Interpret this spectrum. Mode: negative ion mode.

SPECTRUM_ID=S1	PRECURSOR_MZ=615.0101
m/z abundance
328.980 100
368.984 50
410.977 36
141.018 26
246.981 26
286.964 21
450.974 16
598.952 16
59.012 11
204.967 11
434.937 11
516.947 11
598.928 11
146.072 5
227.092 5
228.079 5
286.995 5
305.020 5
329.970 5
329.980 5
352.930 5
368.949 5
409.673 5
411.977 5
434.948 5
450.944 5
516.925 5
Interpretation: Likely inorganic or metal-containing ion. Observed at 330 s.

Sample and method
Organism: Homo sapiens
MS platform: ABI Sciex 6600 TripleTOF
Strain: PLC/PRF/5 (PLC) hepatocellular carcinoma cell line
Material: Cultured cells
Genotype: circLARP2 knockout
Run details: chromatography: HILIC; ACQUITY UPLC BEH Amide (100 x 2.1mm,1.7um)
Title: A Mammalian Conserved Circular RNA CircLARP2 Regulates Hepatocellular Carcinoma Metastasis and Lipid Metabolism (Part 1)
